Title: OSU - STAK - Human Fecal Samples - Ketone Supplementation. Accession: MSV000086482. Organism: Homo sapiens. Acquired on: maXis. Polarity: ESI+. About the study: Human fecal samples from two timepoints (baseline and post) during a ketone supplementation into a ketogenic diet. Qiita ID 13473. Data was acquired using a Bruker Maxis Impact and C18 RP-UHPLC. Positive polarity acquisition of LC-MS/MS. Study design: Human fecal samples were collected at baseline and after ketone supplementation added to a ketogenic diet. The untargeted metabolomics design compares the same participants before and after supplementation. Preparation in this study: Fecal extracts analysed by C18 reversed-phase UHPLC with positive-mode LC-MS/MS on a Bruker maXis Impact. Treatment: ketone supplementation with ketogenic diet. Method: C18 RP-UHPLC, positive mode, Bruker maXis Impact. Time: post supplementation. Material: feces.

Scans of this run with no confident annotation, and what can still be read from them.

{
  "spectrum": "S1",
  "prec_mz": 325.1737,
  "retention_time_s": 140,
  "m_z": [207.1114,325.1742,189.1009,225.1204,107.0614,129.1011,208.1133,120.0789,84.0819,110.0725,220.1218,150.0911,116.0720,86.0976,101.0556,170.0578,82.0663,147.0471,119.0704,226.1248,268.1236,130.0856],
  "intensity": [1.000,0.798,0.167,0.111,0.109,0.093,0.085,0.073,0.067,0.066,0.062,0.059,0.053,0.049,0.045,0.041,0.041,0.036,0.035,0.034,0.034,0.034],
  "ion": ["C11H15N2O2+","C16H25N2O5+ (precursor)","C11H13N2O+","","C6H7N2+","C6H13N2O+","","C8H10N+","C5H10N+","","","C9H12NO+","C5H10NO2+","C5H12N+","","","C5H8N+","","","","",""]
}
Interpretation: Tentative composition C16H25N2O5+. This scan alone may not settle the call. Estimated probability 0.64.

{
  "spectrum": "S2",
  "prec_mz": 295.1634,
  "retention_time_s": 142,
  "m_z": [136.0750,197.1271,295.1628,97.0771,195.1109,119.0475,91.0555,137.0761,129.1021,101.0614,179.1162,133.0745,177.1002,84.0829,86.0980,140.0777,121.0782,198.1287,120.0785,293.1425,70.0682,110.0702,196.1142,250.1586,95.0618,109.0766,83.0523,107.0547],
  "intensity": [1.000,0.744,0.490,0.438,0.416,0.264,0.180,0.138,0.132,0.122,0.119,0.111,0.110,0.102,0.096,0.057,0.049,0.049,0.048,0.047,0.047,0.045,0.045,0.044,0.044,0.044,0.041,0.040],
  "ion": ["C8H10NO+","C10H17N2O2+","C15H23N2O4+ (precursor)","C5H9N2+","C10H15N2O2+","C8H7O+","C7H7+","","C6H13N2O+","","C10H15N2O+","C8H9N2+","C10H13N2O+","","","","","","","","","","","","C5H7N2+","C6H9N2+","",""]
}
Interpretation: The ion is C15H23N2O4+. This scan alone may not settle the call. Estimated probability 0.94.

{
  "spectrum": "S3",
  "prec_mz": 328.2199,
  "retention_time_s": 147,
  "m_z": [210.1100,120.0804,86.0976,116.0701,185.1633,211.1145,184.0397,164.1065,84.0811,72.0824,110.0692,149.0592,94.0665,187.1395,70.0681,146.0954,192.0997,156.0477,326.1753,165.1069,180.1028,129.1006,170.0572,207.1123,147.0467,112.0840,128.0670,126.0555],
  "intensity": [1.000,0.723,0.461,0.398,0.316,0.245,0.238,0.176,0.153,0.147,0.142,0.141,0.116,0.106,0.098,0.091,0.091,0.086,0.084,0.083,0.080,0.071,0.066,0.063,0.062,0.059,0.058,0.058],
  "ion": ["C11H16NO3+","C8H10N+","C5H12N+","C5H10NO2+","C10H21N2O+","","","C10H14NO+","C5H10N+","","","C9H9O2+","C6H8N+","","","C10H12N+","","","","","","C6H13N2O+","","","","","","C6H8NO2+"]
}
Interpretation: Tentative composition C16H30N3O4+. This scan alone may not settle the call. Estimated probability 0.69.
Structure candidates for C16H29N3O4 [M+H]+, most likely first: Ile-Val-Pro, CCC(C)C(N)C(=O)NC(C(=O)N1CCCC1C(=O)O)C(C)C 0.06; Val-Ile-Pro, CCC(C)C(NC(=O)C(N)C(C)C)C(=O)N1CCCC1C(=O)O 0.05; Leu-Val-Pro, CC(C)CC(N)C(=O)NC(C(=O)N1CCCC1C(=O)O)C(C)C 0.04; none of these 0.85

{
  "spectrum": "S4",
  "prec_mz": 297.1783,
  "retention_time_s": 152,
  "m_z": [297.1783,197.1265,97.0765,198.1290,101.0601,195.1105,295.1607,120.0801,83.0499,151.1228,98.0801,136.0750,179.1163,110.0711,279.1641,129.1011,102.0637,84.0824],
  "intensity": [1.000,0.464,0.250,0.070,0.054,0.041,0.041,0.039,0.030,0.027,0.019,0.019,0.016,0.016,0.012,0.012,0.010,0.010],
  "ion": ["C15H25N2O4+ (precursor)","C10H17N2O2+","C5H9N2+","","C5H9O2+","C10H15N2O2+","","C8H10N+","C5H7O+","C9H15N2+","","C8H10NO+","","","","","",""]
}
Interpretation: Tentative composition C15H25N2O4+. Estimated probability 0.80.

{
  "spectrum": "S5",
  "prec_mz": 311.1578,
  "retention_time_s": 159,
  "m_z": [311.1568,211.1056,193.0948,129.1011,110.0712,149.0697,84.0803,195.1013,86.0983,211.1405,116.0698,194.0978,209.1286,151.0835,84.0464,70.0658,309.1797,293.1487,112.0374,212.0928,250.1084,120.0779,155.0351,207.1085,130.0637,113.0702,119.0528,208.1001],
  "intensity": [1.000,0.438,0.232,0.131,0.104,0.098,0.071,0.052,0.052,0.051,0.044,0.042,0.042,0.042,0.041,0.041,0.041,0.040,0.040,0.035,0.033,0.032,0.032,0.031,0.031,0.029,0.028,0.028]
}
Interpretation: Fragments with one fitting formula: 116.0698 C5H10NO2+, 84.0803 C5H10N+, 70.0658 C4H8N+. Commonly read as 84.0803 (lysine or pipecolate immonium), though other structures fit. Formula candidates: C15H23N2O5+ (84% of fragment height).

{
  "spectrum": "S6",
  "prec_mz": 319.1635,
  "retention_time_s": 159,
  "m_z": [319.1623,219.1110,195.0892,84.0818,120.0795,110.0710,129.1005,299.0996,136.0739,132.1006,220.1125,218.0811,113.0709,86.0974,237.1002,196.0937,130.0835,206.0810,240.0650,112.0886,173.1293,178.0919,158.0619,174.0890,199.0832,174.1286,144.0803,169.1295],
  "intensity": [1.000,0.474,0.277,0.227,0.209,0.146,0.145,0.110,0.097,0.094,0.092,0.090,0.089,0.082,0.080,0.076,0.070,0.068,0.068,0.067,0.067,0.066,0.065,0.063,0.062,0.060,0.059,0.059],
  "ion": ["C17H23N2O4+ (precursor)","C12H15N2O2+","","C5H10N+","C8H10N+","","C6H13N2O+","","C8H10NO+","C6H14NO2+","","C12H12NO3+","C5H9N2O+","C5H12N+","C15H13N2O+","","","C11H12NO3+","","","C8H17N2O2+","","","","","C12H16N+","C10H10N+",""]
}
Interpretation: Tentative composition C17H23N2O4+. This scan alone may not settle the call. Estimated probability 0.73.

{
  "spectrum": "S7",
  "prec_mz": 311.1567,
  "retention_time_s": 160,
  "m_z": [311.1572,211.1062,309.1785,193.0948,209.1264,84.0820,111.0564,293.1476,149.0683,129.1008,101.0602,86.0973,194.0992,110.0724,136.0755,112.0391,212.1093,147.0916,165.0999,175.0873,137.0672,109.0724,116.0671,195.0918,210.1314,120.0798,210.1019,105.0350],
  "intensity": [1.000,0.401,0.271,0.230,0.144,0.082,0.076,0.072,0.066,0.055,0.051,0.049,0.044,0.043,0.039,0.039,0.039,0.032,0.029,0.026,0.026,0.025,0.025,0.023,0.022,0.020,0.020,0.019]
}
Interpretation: Losses from the precursor: H2O to 293.1476. Fragments with one fitting formula: 111.0564 C5H7N2O+, 86.0973 C5H12N+, 84.0820 C5H10N+. Commonly read as 84.0820 (lysine or pipecolate immonium), though other structures fit.

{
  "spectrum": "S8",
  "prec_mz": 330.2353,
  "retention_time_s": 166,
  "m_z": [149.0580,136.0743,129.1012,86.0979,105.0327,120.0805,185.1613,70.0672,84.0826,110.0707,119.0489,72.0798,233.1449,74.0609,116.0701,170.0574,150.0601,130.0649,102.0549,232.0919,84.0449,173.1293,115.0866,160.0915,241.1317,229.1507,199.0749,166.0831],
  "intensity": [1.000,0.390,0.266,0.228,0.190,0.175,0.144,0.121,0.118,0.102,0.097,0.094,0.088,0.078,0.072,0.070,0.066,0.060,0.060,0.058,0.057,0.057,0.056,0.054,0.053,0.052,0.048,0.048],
  "ion": ["","C8H10NO+","C6H13N2O+","","C7H5O+","C8H10N+","","","","C5H8N3+","C8H7O+","C4H10N+","","C3H8NO+","C5H10NO2+","","","C9H8N+","C4H8NO2+","","C4H6NO+","C8H17N2O2+","C5H11N2O+","","","","","C4H12N3O4+"]
}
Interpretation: Tentative composition C16H32N3O4+. Estimated probability 0.69.

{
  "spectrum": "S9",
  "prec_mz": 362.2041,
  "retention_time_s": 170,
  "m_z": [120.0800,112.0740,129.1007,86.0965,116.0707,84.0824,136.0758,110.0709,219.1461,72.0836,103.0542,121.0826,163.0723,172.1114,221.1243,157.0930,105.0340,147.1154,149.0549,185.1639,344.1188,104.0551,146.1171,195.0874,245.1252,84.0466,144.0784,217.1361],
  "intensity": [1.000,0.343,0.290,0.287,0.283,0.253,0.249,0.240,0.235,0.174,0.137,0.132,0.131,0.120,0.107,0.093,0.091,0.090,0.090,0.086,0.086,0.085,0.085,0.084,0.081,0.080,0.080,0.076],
  "ion": ["C8H10N+","C6H10NO+","C6H13N2O+","C5H12N+","C5H10NO2+","","C8H10NO+","C5H8N3+","","","C8H7+","","C5H11N2O4+","C12H14N+","","","C7H5O+","C11H15+","C4H9N2O4+","C10H21N2O+","","","C7H16NO2+","","","","",""]
}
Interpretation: Likely formula C19H27N3O4 ([M+H]+, ion C19H28N3O4+). This scan alone may not settle the call. Estimated probability 0.71.
Structure candidates for C19H27N3O4 [M+H]+, most likely first: Phe-Val-Pro, CC(C)C(NC(=O)C(N)Cc1ccccc1)C(=O)N1CCCC1C(=O)O 0.13; Val-Phe-Pro, CC(C)C(N)C(=O)NC(Cc1ccccc1)C(=O)N1CCCC1C(=O)O 0.05; none of these 0.82

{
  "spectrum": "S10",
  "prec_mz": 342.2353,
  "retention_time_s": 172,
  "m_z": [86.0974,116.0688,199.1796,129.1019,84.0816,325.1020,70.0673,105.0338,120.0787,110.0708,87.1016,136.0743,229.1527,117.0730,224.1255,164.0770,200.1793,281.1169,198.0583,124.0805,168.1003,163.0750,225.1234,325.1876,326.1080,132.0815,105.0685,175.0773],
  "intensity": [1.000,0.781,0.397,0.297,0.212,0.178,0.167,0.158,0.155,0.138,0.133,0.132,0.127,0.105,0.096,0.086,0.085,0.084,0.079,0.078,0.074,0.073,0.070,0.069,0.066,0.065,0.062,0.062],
  "ion": ["C5H12N+","C5H10NO2+","C11H23N2O+","C6H13N2O+","C5H10N+","","","C7H5O+","","C5H8N3+","","C8H10NO+","C11H21N2O3+","","C12H18NO3+","","","","","","C9H14NO2+","C10H11O2+","C11H17N2O3+","","","C9H10N+","C8H9+",""]
}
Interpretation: Likely formula C17H31N3O4 ([M+H]+, ion C17H32N3O4+). This scan alone may not settle the call. Estimated probability 0.93.

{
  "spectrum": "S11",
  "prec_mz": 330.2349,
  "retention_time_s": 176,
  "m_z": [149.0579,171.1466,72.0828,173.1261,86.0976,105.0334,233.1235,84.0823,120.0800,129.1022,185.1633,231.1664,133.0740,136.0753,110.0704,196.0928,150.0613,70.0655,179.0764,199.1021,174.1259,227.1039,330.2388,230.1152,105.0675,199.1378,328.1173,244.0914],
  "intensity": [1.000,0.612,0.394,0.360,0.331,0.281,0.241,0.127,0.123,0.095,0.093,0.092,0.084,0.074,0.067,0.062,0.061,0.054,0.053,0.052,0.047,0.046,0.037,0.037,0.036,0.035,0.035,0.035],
  "ion": ["","","","","C5H12N+","C7H5O+","","C5H10N+","C8H10N+","C6H13N2O+","C10H21N2O+","","","C8H10NO+","C5H8N3+","","","C4H8N+","","","C12H16N+","","C16H32N3O4+ (precursor)","","","","",""]
}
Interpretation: Likely formula C16H31N3O4 ([M+H]+, ion C16H32N3O4+). This scan alone may not settle the call. Estimated probability 0.84.
Structure candidates for C16H31N3O4 [M+H]+, most likely first: Val-Val-Ile, CCC(C)C(NC(=O)C(NC(=O)C(N)C(C)C)C(C)C)C(=O)O 0.06; Val-Val-Leu, CC(C)CC(NC(=O)C(NC(=O)C(N)C(C)C)C(C)C)C(=O)O 0.04; none of these 0.90

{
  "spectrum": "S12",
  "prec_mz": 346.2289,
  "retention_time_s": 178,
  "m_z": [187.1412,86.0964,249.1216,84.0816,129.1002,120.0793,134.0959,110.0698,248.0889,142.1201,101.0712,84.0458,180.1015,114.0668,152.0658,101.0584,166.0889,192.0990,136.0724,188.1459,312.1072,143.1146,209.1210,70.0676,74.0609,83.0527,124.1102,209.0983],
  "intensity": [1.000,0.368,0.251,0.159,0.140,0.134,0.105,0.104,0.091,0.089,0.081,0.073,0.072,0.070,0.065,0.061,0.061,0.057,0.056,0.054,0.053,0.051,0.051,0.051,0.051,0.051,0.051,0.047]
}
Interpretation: Fragments with one fitting formula: 101.0712 C4H9N2O+, 86.0964 C5H12N+, 84.0816 C5H10N+, 84.0458 C4H6NO+, 74.0609 C3H8NO+. Commonly read as 86.0964 (leucine or isoleucine immonium), 84.0816 (lysine or pipecolate immonium), though other structures fit.

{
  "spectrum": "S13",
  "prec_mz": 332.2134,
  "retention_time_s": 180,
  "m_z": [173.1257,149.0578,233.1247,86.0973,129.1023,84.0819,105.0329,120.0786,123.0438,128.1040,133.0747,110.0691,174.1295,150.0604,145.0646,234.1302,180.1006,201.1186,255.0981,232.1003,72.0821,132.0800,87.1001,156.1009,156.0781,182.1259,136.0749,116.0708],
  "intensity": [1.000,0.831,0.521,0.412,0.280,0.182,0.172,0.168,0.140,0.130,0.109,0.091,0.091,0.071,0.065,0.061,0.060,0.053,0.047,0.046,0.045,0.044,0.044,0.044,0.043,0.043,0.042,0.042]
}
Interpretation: Fragments with one fitting formula: 86.0973 C5H12N+, 84.0819 C5H10N+. Commonly read as 86.0973 (leucine or isoleucine immonium), 84.0819 (lysine or pipecolate immonium), though other structures fit.

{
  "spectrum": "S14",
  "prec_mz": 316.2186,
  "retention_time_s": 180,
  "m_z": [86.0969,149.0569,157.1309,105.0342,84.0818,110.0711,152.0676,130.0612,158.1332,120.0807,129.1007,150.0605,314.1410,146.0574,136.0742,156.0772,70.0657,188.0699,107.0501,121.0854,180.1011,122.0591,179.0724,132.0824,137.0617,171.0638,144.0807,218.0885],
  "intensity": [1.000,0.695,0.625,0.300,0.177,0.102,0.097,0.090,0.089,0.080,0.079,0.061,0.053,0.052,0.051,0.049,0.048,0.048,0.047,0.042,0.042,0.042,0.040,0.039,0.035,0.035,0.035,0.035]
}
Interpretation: Fragments with one fitting formula: 86.0969 C5H12N+, 84.0818 C5H10N+. Commonly read as 86.0969 (leucine or isoleucine immonium), 84.0818 (lysine or pipecolate immonium), though other structures fit.

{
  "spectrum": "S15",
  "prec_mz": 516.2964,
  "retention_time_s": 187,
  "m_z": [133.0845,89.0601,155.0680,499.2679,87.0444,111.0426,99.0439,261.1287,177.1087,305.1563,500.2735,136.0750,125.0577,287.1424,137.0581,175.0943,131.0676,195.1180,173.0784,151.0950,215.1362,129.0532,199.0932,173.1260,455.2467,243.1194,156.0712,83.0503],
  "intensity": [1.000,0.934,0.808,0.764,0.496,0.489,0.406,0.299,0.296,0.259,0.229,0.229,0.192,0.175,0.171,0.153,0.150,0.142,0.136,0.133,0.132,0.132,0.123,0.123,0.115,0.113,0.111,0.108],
  "ion": ["C6H13O3+","C4H9O2+","","","C4H7O2+","C6H7O2+","C5H7O2+","C19H17O+","","","","","","","C8H9O2+","","","C15H15+","","C6H15O4+","","C6H9O3+","","","C20H39O11+","","","C5H7O+"]
}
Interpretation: Tentative composition C22H46NO12+. This scan alone may not settle the call. Estimated probability 0.84.
